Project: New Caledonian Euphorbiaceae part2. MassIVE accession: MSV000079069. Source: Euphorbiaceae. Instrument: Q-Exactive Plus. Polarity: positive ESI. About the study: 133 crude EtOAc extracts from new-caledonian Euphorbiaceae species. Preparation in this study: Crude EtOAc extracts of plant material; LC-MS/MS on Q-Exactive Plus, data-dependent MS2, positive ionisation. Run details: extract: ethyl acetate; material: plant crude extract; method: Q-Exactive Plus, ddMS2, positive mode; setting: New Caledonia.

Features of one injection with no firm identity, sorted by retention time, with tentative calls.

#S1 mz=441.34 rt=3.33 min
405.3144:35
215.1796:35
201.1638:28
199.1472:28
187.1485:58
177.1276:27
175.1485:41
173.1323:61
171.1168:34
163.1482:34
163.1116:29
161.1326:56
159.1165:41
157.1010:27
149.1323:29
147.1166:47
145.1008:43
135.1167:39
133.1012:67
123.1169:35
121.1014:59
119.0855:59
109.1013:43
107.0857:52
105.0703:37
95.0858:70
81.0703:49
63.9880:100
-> Small ions: 171.1168 C13H15+, 157.1010 C12H13+, 119.0855 C9H11+, 109.1013 C8H13+, 107.0857 C8H11+, 105.0703 C8H9+, 95.0858 C7H11+, 81.0703 C6H9+.

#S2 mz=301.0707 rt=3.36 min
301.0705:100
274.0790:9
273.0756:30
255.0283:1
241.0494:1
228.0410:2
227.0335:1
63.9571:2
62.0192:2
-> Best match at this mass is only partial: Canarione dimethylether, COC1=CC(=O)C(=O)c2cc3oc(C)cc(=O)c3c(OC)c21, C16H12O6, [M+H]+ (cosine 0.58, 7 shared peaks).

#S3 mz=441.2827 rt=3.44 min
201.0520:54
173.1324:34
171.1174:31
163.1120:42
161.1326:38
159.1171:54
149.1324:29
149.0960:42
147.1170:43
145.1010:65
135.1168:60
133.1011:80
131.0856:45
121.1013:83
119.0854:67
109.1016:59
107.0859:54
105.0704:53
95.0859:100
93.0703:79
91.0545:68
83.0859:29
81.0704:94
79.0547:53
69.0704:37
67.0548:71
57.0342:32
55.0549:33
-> Small ions: 171.1174 C13H15+, 163.1120 C11H15O+, 131.0856 C10H11+, 119.0854 C9H11+, 109.1016 C8H13+, 107.0859 C8H11+, 105.0704 C8H9+, 95.0859 C7H11+, 93.0703 C7H9+, 91.0545 C7H7+, 83.0859 C6H11+, 81.0704 C6H9+, 79.0547 C6H7+, 69.0704 C5H9+, 67.0548 C5H7+, 57.0342 C3H5O+, 55.0549 C4H7+. Possible markers: 91.0545 (benzyl or tropylium).

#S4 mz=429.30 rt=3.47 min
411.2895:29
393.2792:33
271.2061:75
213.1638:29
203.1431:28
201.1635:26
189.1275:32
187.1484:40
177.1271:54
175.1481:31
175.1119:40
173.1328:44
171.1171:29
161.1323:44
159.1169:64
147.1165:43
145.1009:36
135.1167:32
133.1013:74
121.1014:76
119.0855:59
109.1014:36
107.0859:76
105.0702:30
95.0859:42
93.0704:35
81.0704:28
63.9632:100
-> Small ions: 171.1171 C13H15+, 119.0855 C9H11+, 109.1014 C8H13+, 107.0859 C8H11+, 105.0702 C8H9+, 95.0859 C7H11+, 93.0704 C7H9+, 81.0704 C6H9+.

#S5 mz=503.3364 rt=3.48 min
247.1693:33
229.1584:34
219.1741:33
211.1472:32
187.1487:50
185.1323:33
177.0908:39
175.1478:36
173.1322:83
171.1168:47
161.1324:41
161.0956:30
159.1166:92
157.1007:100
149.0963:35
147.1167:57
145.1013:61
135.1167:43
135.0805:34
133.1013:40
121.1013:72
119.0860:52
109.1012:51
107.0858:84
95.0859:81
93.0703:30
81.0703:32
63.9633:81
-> Small ions: 171.1168 C13H15+, 149.0963 C10H13O+, 119.0860 C9H11+, 109.1012 C8H13+, 107.0858 C8H11+, 95.0859 C7H11+, 93.0703 C7H9+, 81.0703 C6H9+.

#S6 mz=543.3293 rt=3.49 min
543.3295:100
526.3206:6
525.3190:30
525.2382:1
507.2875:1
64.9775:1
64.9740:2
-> No confident match or formula.

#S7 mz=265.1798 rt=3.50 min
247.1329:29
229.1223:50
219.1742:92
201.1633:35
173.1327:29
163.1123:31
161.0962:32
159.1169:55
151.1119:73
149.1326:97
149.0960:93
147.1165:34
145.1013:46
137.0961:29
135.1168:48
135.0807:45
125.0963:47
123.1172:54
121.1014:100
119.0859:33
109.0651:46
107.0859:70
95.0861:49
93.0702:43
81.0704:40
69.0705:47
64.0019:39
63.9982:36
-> Small ions: 163.1123 C11H15O+, 135.0807 C9H11O+, 125.0963 C8H13O+, 119.0859 C9H11+, 109.0651 C7H9O+, 107.0859 C8H11+, 95.0861 C7H11+, 93.0702 C7H9+, 81.0704 C6H9+, 69.0705 C5H9+.

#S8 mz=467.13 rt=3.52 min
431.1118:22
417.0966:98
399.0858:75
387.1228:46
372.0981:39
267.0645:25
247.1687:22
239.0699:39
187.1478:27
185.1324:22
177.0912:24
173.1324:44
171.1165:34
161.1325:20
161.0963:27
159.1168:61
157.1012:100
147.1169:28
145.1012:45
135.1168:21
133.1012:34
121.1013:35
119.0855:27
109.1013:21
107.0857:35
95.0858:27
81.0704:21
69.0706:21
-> Small ions: 171.1165 C13H15+, 157.1012 C12H13+, 119.0855 C9H11+, 109.1013 C8H13+, 107.0857 C8H11+, 95.0858 C7H11+, 81.0704 C6H9+, 69.0706 C5H9+.

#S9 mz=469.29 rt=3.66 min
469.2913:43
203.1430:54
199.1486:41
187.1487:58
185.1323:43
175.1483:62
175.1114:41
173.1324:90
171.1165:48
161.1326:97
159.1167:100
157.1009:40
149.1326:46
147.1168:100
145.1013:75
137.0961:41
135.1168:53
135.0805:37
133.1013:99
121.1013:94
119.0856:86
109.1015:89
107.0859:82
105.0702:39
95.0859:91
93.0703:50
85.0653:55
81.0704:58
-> Small ions: 171.1165 C13H15+, 157.1009 C12H13+, 119.0856 C9H11+, 109.1015 C8H13+, 107.0859 C8H11+, 105.0702 C8H9+, 95.0859 C7H11+, 93.0703 C7H9+, 85.0653 C5H9O+, 81.0704 C6H9+.

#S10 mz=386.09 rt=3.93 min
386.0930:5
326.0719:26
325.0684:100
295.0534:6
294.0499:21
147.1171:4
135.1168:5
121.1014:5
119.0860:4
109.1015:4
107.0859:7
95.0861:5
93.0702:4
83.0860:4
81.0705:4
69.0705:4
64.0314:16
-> Small ions: 107.0859 C8H11+, 95.0861 C7H11+.

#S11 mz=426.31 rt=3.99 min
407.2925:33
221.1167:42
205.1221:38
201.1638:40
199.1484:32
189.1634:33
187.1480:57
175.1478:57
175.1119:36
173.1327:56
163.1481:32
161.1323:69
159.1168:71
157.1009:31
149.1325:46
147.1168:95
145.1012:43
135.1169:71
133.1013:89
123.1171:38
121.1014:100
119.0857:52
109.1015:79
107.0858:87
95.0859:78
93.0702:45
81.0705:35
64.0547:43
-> Best ion formula, uncertain: C28H41O3+. What was isolated is the M+1 isotope of that ion.

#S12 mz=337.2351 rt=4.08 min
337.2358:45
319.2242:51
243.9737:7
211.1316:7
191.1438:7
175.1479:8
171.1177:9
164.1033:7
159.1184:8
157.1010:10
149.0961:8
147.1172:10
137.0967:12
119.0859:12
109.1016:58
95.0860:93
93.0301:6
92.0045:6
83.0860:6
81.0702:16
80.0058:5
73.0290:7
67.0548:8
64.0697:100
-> Small ions: 137.0967 C9H13O+, 119.0859 C9H11+, 109.1016 C8H13+, 95.0860 C7H11+, 83.0860 C6H11+, 81.0702 C6H9+, 73.0290 C3H5O2+, 67.0548 C5H7+.

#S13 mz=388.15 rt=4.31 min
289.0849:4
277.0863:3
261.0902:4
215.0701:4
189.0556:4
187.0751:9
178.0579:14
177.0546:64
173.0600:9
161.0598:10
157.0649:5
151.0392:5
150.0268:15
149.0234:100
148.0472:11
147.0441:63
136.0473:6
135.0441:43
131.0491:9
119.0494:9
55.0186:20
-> Small ions: 55.0186 C3H3O+.

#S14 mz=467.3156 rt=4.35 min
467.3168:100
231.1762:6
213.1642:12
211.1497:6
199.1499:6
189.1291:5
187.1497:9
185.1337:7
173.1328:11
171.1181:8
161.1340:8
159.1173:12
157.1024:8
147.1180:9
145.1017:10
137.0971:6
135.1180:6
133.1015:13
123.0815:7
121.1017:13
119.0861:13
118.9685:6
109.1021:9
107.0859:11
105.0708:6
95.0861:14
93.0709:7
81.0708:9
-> Small ions: 137.0971 C9H13O+, 119.0861 C9H11+, 109.1021 C8H13+, 107.0859 C8H11+, 105.0708 C8H9+, 95.0861 C7H11+.

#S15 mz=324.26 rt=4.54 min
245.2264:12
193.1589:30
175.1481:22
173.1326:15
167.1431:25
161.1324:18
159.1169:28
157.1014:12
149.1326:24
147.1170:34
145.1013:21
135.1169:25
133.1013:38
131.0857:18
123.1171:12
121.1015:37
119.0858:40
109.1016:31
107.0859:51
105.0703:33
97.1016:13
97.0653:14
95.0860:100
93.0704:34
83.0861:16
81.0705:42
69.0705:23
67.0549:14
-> Small ions: 119.0858 C9H11+, 109.1016 C8H13+, 107.0859 C8H11+, 105.0703 C8H9+, 97.1016 C7H13+, 97.0653 C6H9O+, 95.0860 C7H11+, 93.0704 C7H9+, 83.0861 C6H11+, 81.0705 C6H9+, 69.0705 C5H9+, 67.0549 C5H7+.
